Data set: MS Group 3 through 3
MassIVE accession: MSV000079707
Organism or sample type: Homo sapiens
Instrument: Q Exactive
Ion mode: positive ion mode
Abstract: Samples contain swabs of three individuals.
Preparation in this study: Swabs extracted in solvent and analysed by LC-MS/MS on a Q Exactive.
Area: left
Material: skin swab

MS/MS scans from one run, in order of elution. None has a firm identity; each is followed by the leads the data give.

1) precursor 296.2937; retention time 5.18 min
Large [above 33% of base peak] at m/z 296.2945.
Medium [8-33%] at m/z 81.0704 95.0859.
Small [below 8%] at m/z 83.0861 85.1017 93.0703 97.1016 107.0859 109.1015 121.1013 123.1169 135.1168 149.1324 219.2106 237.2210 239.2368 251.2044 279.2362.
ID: Losses from the precursor: C3H9N to 237.2210. By mass alone: 123.1169 C9H15+, 109.1015 C8H13+, 97.1016 C7H13+, 95.0859 C7H11+, 93.0703 C7H9+, 85.1017 C6H13+, 83.0861 C6H11+, 81.0704 C6H9+. Tentative formulas, best first: C19H38NO+ (score 0.44, explains 90%). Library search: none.

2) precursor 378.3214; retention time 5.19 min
Large [above 33% of base peak] at m/z 145.1222 [C8H17O2+] 175.0153 253.2137.
Medium [8-33%] at m/z 81.0704 [C6H9+] 89.0602 93.0703 [C7H9+] 95.0860 [C7H11+] 99.0445 [C5H7O2+] 107.0858 [C8H11+] 109.0652 [C7H9O+] 109.1013 [C8H13+] 119.0858 [C9H11+] 121.1014 [C9H13+] 125.0962 [C8H13O+] 147.1171 [C11H15+] 193.0263 249.0880 337.1042.
ID: Tentative composition C20H44NO5+.

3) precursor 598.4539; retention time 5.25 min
Large [above 33% of base peak] at m/z 89.0603 [C4H9O2+] 99.0809 [C6H11O+] 157.1223 [C9H17O2+].
Medium [8-33%] at m/z 81.0705 [C6H9+] 85.1018 [C6H13+] 87.0446 [C4H7O2+] 93.0704 [C7H9+] 95.0860 [C7H11+] 101.0965 [C6H13O+] 107.0860 [C8H11+] 109.1015 [C8H13+] 115.0757 [C6H11O2+] 117.0913 [C6H13O2+] 125.0962 [C8H13O+] 133.0861 [C6H13O3+] 158.1257 177.1147 227.2003 [C14H27O2+].
ID: Likely formula C30H60O10 ([M+NH4]+, ion C30H64NO10+). A better scan would help confirm this.
Candidates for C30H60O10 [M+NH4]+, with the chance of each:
- C=CCOCC(C)OCC(C)OCC(C)OCC(C)OCC(C)OCC(C)OCC(C)OCC(C)OCC(C)O (in silico), p=0.06
- 1,5,9,13,17,21,25,29,33,37-decaoxacyclotetracontane, C1COCCCOCCCOCCCOCCCOCCCOCCCOCCCOCCCOCCCOC1, p=0.04
- none of these, p=0.90

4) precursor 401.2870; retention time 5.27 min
Large [above 33% of base peak] at m/z 401.2871 [C20H42NaO6+ precursor].
Medium [8-33%] at m/z 297.2978.
Small [below 8%] at m/z 81.0705 [C6H9+] 93.0704 [C7H9+] 95.0860 [C7H11+] 107.0858 [C8H11+] 109.1015 [C8H13+] 121.1014 [C9H13+] 133.1013 [C10H13+] 135.1169 [C10H15+] 147.1167 [C11H15+] 149.1325 [C11H17+] 159.1189 189.1635 [C14H21+] 254.1899 296.2946 298.3012 383.2947.
ID: Tentative composition C20H42NaO6+. This ion alone may not settle the call.

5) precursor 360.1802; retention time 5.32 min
Large [above 33% of base peak] at m/z 105.0338 [C7H5O+] 163.0751 [C10H11O2+ (loss of C10H15NO3)].
Medium [8-33%] at m/z 164.0785.
ID: Tentatively Di(propylene glycol) dibenzoate, CC(COCC(C)OC(=O)c1ccccc1)OC(=O)c1ccccc1 (C20H22O5, [M+NH4]+). Likely class: Benzene and substituted derivatives.
Candidates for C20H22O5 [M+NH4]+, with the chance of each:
- Di(propylene glycol) dibenzoate, CC(COCC(C)OC(=O)c1ccccc1)OC(=O)c1ccccc1, p=0.63
- 2-(2-benzoyloxypropoxy)propyl benzoate, CC(COC(=O)c1ccccc1)OCC(C)OC(=O)c1ccccc1, p=0.14
- 2-(1-benzoyloxypropan-2-yloxy)propyl benzoate, CC(COC(=O)c1ccccc1)OC(C)COC(=O)c1ccccc1, p=0.06
- 3-(3-benzoyloxypropoxy)propyl benzoate, O=C(OCCCOCCCOC(=O)c1ccccc1)c1ccccc1, p=0.04
- none of these, p=0.13

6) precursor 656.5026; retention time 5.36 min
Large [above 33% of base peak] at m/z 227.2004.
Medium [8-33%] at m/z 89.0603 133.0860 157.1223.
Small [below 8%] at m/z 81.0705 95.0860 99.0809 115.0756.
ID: By mass alone: 133.0860 C6H13O3+, 115.0756 C6H11O2+, 99.0809 C6H11O+, 89.0603 C4H9O2+. Commonly read as 89.0603 (polyethylene glycol unit), though other structures fit. No confident formula. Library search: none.

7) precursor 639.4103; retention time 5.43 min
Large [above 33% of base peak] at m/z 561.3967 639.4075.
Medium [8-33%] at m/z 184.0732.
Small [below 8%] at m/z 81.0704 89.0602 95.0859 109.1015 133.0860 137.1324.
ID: Composition C33H60NaO10+; not identified further. A better scan would help confirm this.

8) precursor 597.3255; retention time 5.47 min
Large [above 33% of base peak] at m/z 517.3707 [C26H54NaO8+ (loss of SO3)] 518.3740.
Medium [8-33%] at m/z 89.0602 [C4H9O2+].
Small [below 8%] at m/z 133.0859 [C6H13O3+] 519.3765.
ID: Likely formula C26H54O11S ([M+Na]+, ion C26H54NaO11S+). Likely class: Organic sulfuric acids and derivatives. This ion alone may not settle the call.
